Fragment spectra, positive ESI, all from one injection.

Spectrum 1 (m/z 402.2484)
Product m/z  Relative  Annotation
59.060  0.152
71.028  0.149
85.927  0.172
85.936  0.151
88.112  1.000  C5H14N+
102.128  0.444  C6H16N+
109.902  0.151
179.028  0.192
Result: Ion formula probably C20H36NO7+. Another ion of the same compound would help confirm this. Confidence 0.68. The spectrum may be mixed. tR 1088 s. Energy setting: 30.

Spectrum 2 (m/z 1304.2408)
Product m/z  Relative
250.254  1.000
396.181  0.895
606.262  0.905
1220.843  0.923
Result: The ion is C82H163N2O8+. This scan alone may not settle the call. tR 1088 s. Energy setting: 30.

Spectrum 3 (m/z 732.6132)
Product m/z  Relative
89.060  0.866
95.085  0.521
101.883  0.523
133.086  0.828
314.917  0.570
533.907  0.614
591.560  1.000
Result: Ion formula probably C45H82NO6+. This scan alone may not settle the call. tR 1088 s. Energy setting: 30.

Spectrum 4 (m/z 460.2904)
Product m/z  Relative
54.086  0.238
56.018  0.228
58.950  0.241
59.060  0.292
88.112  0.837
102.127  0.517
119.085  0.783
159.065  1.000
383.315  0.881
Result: Low-mass fragments fit 119.085 C9H11+, 102.127 C6H16N+, 88.112 C5H14N+, 59.060 C2H7N2+. The spectrum may be mixed. tR 1088 s. Energy setting: 30.

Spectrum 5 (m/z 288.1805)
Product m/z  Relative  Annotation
77.894  0.085
88.076  0.493  C4H10NO+
106.086  1.000  C4H12NO2+
227.201  0.234
Result: Ion formula probably C14H26NO5+. This scan alone may not settle the call. Confidence 0.89. The spectrum may be mixed. tR 1088 s. Energy setting: 30.

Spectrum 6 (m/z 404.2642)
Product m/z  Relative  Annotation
54.057  0.153
59.060  0.193
88.112  1.000  C5H14N+
209.034  0.205
Result: Ion formula probably C20H38NO7+. This scan alone may not settle the call. Confidence 0.83. tR 1089 s. Energy setting: 30.

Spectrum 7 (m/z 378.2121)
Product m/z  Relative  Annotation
65.933  0.576
74.096  1.000
75.918  0.620
88.112  0.681
97.065  0.692  C6H9O+
Result: The ion is C17H32NO8+. This scan alone may not settle the call. Confidence 0.94. tR 1089 s. Energy setting: 30.

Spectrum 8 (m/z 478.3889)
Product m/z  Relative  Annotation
64.936  0.020
88.112  1.000  C5H14N+
214.165  0.022
235.869  0.023
439.990  0.021
Result: Ion formula probably C29H52NO4+. Likely class: Steroids and steroid derivatives. Confidence 0.85. tR 1089 s. Energy setting: 30.

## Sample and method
Organism: Caenorhabditis elegans
Instrument: Thermo Orbitrap ID-X Tribrid
This injection: genotype: osm-8(dr170) ptr-23(dr180) double mutant; time: day 1 adult; medium: NGM plates with OP50, 51 mM NaCl; method: positive mode lipidomics, C18; material: whole worms (day 1 adults); sample source: C.Elegans tissue
Dataset: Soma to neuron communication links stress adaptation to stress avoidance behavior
